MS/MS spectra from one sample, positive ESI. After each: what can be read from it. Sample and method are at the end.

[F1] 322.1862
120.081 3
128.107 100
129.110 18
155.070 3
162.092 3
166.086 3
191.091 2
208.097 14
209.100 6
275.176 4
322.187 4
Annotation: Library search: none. Ranked ion formulas (unconfirmed): C14H28NO7+ (score 0.86, explains 62%). Under C14H28NO7+: main product ions: 208.097 C11H14NO3+, 128.107 C7H14NO+. It comes off at 3.1 min.

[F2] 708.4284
169.134 17 C9H17N2O+
197.129 31 C10H17N2O2+
213.123 100 C10H17N2O3+
296.197 29 C15H26N3O3+
298.176 43 C14H24N3O4+
369.250 17
379.234 19
395.265 19
397.245 100
398.248 11
468.318 27
478.303 38
496.313 58 C24H42N5O6+
497.317 10
Annotation: Likely CC(C)C(NC(=O)C(NC(=O)C1CCCN1C(=O)C(N)C(C)O)C(C)C)C(=O)NC(C(=O)N1CCCC1C(=O)N1CCCC1C(=O)O)C(C)C or a close isomer (C34H57N7O9, [M+H]+). (p = 0.79). It comes off at 2.8 min.
Candidates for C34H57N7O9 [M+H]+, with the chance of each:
  CC(C)C(NC(=O)C(NC(=O)C1CCCN1C(=O)C(N)C(C)O)C(C)C)C(=O)NC(C(=O)N1CCCC1C(=O)N1CCCC1C(=O)O)C(C)C: 0.79
  other: 0.21

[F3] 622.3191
183.149 11 C10H19N2O+
211.144 13 C11H19N2O2+
212.103 6 C9H14N3O3+
213.087 6 C9H13N2O4+
230.114 10 C9H16N3O4+
280.129 24 C13H18N3O4+
280.165 16 C14H22N3O3+
297.192 6
325.187 100
326.171 19 C15H24N3O5+
326.191 10
365.218 8
393.214 5
440.250 7 C20H34N5O6+ (loss of C8H10N2O3)
Annotation: Likely formula C28H43N7O9 ([M+H]+, ion C28H44N7O9+). (p = 0.82). It comes off at 2.6 min.

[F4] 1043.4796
125.071 10 C6H9N2O+
256.145 20 C15H18N3O+
283.140 14 C12H19N4O4+
284.124 10 C12H18N3O5+
284.139 43 C16H18N3O2+
341.161 16
396.224 20
398.167 45
428.194 17
483.257 11
511.251 52
515.226 12
533.236 100
534.239 13
Annotation: Likely formula C25H35N3O9 ([2M+H]+, ion C50H71N6O18+). This ion alone may not settle the call. (p = 0.74). It comes off at 3.1 min.

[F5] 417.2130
120.081 4 C8H10N+
127.087 21 C6H11N2O+
129.102 4 C6H13N2O+
155.082 15 C7H11N2O2+
173.092 100 C7H13N2O3+
174.096 4
204.124 5
217.134 33 C13H17N2O+
218.137 3
245.129 13 C14H17N2O2+ (loss of C7H12N2O3)
263.139 6 C14H19N2O3+ (loss of C7H10N2O2)
268.130 3
303.130 3
320.161 4 C16H22N3O4+ (loss of C5H7NO)
Annotation: [M+H]+ of C21H28N4O5; a weak lead is O=C(O)CNC(=O)C1CCCN1C(=O)C(Cc1ccccc1)NC(=O)C1CCCN1 or something close to it. (p = 0.53). It comes off at 2.4 min.
Candidates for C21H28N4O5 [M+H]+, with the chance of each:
  O=C(O)CNC(=O)C1CCCN1C(=O)C(Cc1ccccc1)NC(=O)C1CCCN1: 0.53
  other: 0.47

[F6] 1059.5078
171.077 74 C7H11N2O3+
188.103 52 C7H14N3O3+
189.087 71 C7H13N2O4+
256.166 33 C12H22N3O3+
284.161 35
318.145 87
339.202 28
355.198 47
455.261 44
483.256 63
506.225 100
526.298 63
554.293 68
871.431 35
Annotation: Tentative composition C44H76N8NaO20+. This ion alone may not settle the call. (p = 0.58). It comes off at 2.7 min.

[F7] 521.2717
141.102 12 C7H13N2O+
183.124 17 C8H15N4O+
227.103 5 C10H15N2O4+
231.113 5 C13H15N2O2+
259.108 5 C14H15N2O3+
286.119 5 C15H16N3O3+
301.166 9 C16H21N4O2+
321.181 6 C17H25N2O4+
364.198 27 C17H26N5O4+ (loss of C7H11NO3)
418.234 11 C22H32N3O5+ (loss of C2H5N3O2)
460.256 12 C23H34N5O5+ (loss of CH3NO2)
477.282 100 C23H37N6O5+ (loss of CO2)
478.285 15
521.272 22 C24H37N6O7+ (precursor)
Annotation: Tentative composition C24H37N6O7+. (p = 0.60). It comes off at 2.5 min.

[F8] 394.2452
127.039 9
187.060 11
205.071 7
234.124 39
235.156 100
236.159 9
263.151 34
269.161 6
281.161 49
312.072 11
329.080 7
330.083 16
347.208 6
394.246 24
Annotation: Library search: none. No formula scored well. Fragments with one fitting formula: 127.039 C6H7O3+. It comes off at 2.5 min.

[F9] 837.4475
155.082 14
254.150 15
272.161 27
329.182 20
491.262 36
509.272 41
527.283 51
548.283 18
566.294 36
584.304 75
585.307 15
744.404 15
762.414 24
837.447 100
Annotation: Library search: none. No formula scored well. Mass differences fit C2H5NO2 to 762.414. Fragments with one fitting formula: 155.082 C7H11N2O2+. It comes off at 2.3 min.

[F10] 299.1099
127.037 3 C4H8NaO3+ (loss of C8H12O4)
195.063 23 C8H12NaO4+ (loss of C4H8O3)
196.066 1
213.073 39 C8H14NaO5+ (loss of C4H6O2)
214.077 2
299.110 100 C12H20NaO7+ (precursor)
Annotation: Likely 3R-[3R-(3R-Hydroxybutyryloxy)-butyryloxy)buteric acid, CC(O)CC(=O)OC(C)CC(=O)OC(C)CC(=O)O (C12H20O7, [M+Na]+). (p = 0.71). It comes off at 3.1 min.
Candidates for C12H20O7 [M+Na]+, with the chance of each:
  3R-[3R-(3R-Hydroxybutyryloxy)-butyryloxy)buteric acid, CC(O)CC(=O)OC(C)CC(=O)OC(C)CC(=O)O: 0.71
  other: 0.29

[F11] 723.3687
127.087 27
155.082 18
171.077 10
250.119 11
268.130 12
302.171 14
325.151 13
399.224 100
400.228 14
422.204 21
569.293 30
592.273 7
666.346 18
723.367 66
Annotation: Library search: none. Ranked ion formulas (unconfirmed): C32H51N8O11+ (score 0.19, explains 97%). Fragments with one fitting formula: 171.077 C7H11N2O3+, 155.082 C7H11N2O2+, 127.087 C6H11N2O+. It comes off at 2.3 min.

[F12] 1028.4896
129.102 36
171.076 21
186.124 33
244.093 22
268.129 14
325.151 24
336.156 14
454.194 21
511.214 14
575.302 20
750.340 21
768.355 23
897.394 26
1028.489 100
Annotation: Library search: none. No formula scored well. Fragments with one fitting formula: 171.076 C7H11N2O3+, 129.102 C6H13N2O+. It comes off at 2.6 min.

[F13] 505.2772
116.071 4 C5H10NO2+
120.081 4 C8H10N+
129.102 7 C6H13N2O+
146.097 6 C10H12N+
158.092 6 C6H12N3O2+
175.119 43 C6H15N4O2+
259.181 22 C16H23N2O+
287.176 9 C17H23N2O2+
322.188 4 C15H24N5O3+ (loss of C9H13NO3)
331.177 7 C17H23N4O3+ (loss of C7H14N2O3)
400.235 5 C21H30N5O3+ (loss of C3H7NO3)
444.260 6 C23H34N5O4+ (loss of CH3NO2)
461.287 100 C23H37N6O4+ (loss of CO2)
462.291 17
Annotation: Likely formula C24H36N6O6 ([M+H]+, ion C24H37N6O6+). (p = 0.87). It comes off at 2.7 min.

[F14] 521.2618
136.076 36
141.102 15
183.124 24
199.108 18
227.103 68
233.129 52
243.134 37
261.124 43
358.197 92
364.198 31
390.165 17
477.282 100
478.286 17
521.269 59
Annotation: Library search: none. No formula scored well. Fragments with one fitting formula: 141.102 C7H13N2O+, 136.076 C8H10NO+. Possible markers: 136.076 (tyrosine immonium). It comes off at 2.8 min.

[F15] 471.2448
102.055 17 C4H8NO2+
120.081 6 C8H10N+
132.102 45 C6H14NO2+
209.056 14 C9H9N2O4+
211.108 39 C10H15N2O3+
227.066 57 C9H11N2O5+
229.154 7 C11H21N2O3+
245.186 10 C12H25N2O3+
266.150 7 C13H20N3O3+
294.145 39 C14H20N3O4+ (loss of C7H15NO4)
312.155 100 C14H22N3O5+ (loss of C7H13NO3)
313.160 11
340.150 38 C15H22N3O6+ (loss of C6H13NO2)
427.303 7
Annotation: Tentative composition C21H35N4O8+. (p = 0.58). It comes off at 3.3 min.

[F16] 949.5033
171.077 12 C7H11N2O3+
286.140 20 C12H20N3O5+
353.218 11
381.213 13
399.188 91
456.209 32
466.303 14
494.297 15
523.323 14
551.320 7
666.346 14
723.366 35
836.412 22 C37H58N9O13+ (loss of C6H11NO)
949.500 100 C43H69N10O14+ (precursor)
Annotation: Tentative composition C43H69N10O14+. (p = 0.53). It comes off at 2.4 min.

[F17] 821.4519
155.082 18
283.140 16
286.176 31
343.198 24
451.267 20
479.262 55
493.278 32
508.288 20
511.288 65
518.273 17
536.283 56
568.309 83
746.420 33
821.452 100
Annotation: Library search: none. No formula scored well. Mass differences fit C2H5NO2 to 746.420. Fragments with one fitting formula: 155.082 C7H11N2O2+. It comes off at 2.6 min.

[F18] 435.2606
128.071 15 C6H10NO2+
129.102 5 C6H13N2O+
167.154 65 C10H19N2+
168.158 4
195.149 49 C11H19N2O+
196.153 4
213.123 4 C10H17N2O3+
223.144 82 C12H19N2O2+
224.148 7
225.123 100 C11H17N2O3+
226.127 8
261.135 9 C13H17N4O2+ (loss of C9H18O3)
367.096 5
435.261 3 C22H35N4O5+ (precursor)
Annotation: Likely formula C22H34N4O5 ([M+H]+, ion C22H35N4O5+). (p = 0.81). It comes off at 3.0 min.

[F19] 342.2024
118.086 100 C5H12NO2+
119.090 3
129.066 16 C5H9N2O2+
169.134 3
183.149 4 C10H19N2O+ (loss of C6H9NO4)
197.129 95 C10H17N2O2+ (loss of C6H11NO3)
198.132 6
211.144 2
225.123 7 C11H17N2O3+ (loss of C5H11NO2)
229.155 5 C11H21N2O3+ (loss of C5H7NO2)
Annotation: Tentative composition C16H28N3O5+. (p = 0.85). It comes off at 2.7 min.

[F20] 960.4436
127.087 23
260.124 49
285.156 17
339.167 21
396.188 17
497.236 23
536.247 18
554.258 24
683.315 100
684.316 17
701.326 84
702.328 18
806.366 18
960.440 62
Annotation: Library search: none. No formula scored well. Fragments with one fitting formula: 127.087 C6H11N2O+. It comes off at 2.3 min.

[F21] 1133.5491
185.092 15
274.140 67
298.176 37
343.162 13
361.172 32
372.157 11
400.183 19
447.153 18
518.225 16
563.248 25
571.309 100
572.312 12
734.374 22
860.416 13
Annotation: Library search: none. No formula scored well. It comes off at 2.9 min.

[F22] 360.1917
116.071 15 C5H10NO2+
120.081 28 C8H10N+
126.055 5 C6H8NO2+
197.128 5 C10H17N2O2+ (loss of C9H9NO2)
201.123 6 C9H17N2O3+ (loss of C10H9NO)
213.123 100 C10H17N2O3+ (loss of C9H9NO)
215.139 11 C10H19N2O3+ (loss of C9H7NO)
217.134 94 C13H17N2O+ (loss of C6H9NO3)
218.137 6
245.129 53 C14H17N2O2+ (loss of C5H9NO2)
246.132 5
263.139 51 C14H19N2O3+ (loss of C5H7NO)
264.143 6
360.192 34 C19H26N3O4+ (precursor)
Annotation: [M+H]+ of C19H25N3O4; a weak lead is Pro-Phe-Pro, O=C(NC(Cc1ccccc1)C(=O)N1CCCC1C(=O)O)C1CCCN1 or something close to it. (p = 0.51). It comes off at 2.6 min.
Candidates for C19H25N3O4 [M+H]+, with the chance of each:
  Pro-Phe-Pro, O=C(NC(Cc1ccccc1)C(=O)N1CCCC1C(=O)O)C1CCCN1: 0.28
  Phe-Pro-Pro, NC(Cc1ccccc1)C(=O)N1CCCC1C(=O)N1CCCC1C(=O)O: 0.22
  other: 0.50

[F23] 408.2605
110.071 18 C5H8N3+
120.081 9 C8H10N+
129.102 17 C6H13N2O+
136.087 7 C7H10N3+
147.113 6 C6H15N2O2+
234.124 100 C12H16N3O2+ (loss of C8H18N2O2)
235.127 6
249.171 98 C13H21N4O+ (loss of C7H13NO3)
250.174 6
269.161 6 C12H21N4O3+ (loss of C8H13NO)
277.166 43 C14H21N4O2+ (loss of C6H13NO2)
295.177 41 C14H23N4O3+ (loss of C6H11NO)
347.208 6 C18H27N4O3+ (loss of C2H7NO)
408.261 14 C20H34N5O4+ (precursor)
Annotation: Likely formula C20H33N5O4 ([M+H]+, ion C20H34N5O4+). (p = 0.85). It comes off at 2.8 min.

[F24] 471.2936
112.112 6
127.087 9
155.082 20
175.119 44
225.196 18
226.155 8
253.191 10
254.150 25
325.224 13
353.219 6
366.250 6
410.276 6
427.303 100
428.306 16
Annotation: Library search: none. Ranked ion formulas (unconfirmed): C21H39N6O6+ (score 0.08, explains 94%). Mass differences fit CO2 to 427.303. Fragments with one fitting formula: 155.082 C7H11N2O2+, 127.087 C6H11N2O+, 112.112 C7H14N+. It comes off at 2.3 min.

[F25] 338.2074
128.071 12 C6H10NO2+
167.154 100 C10H19N2+ (loss of C7H9NO4)
168.158 6
195.149 82 C11H19N2O+ (loss of C6H9NO3)
196.153 5
223.144 86 C12H19N2O2+ (loss of C5H9NO2)
224.148 7
241.155 11 C12H21N2O3+ (loss of C5H7NO)
338.207 6 C17H28N3O4+ (precursor)
Annotation: Likely formula C17H27N3O4 ([M+H]+, ion C17H28N3O4+). (p = 0.89). It comes off at 2.5 min.

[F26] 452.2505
110.071 11 C5H8N3+
112.112 3
120.081 3
136.087 5 C7H10N3+
164.082 4
234.124 100 C12H16N3O2+
235.128 8
249.171 91 C13H21N4O+
250.175 7
269.161 6 C12H21N4O3+ (loss of C9H13NO3)
277.166 39 C14H21N4O2+ (loss of C7H13NO4)
295.177 35 C14H23N4O3+ (loss of C7H11NO3)
347.208 7 C18H27N4O3+ (loss of C3H7NO3)
408.261 13 C20H34N5O4+ (loss of CO2)
Annotation: Tentative composition C21H34N5O6+. (p = 0.60). It comes off at 2.9 min.

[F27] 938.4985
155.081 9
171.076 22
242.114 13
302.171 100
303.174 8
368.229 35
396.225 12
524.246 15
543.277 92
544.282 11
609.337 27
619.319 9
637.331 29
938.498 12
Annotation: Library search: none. No formula scored well. Fragments with one fitting formula: 171.076 C7H11N2O3+, 155.081 C7H11N2O2+. It comes off at 2.9 min.

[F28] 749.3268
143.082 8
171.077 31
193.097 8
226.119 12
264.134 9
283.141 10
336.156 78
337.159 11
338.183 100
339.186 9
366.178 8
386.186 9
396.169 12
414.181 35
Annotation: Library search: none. No formula scored well. Fragments with one fitting formula: 171.077 C7H11N2O3+, 143.082 C6H11N2O2+. It comes off at 2.9 min.

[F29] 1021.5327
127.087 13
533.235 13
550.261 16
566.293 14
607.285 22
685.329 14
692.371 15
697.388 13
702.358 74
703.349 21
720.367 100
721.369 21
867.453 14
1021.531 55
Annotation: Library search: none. No formula scored well. Fragments with one fitting formula: 127.087 C6H11N2O+. It comes off at 3.1 min.

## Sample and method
Organism: Variovorax sp. YR634
MS platform: Q Exactive
Preparation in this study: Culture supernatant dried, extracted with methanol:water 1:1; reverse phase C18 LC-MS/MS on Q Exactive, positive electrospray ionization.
This injection: material: culture supernatant; method: C18 reverse phase, positive mode, Q Exactive; extract: methanol-water (1:1); strain: Variovorax sp. YR634; medium: R2A
Title: Populus trees 153 microbial isolates
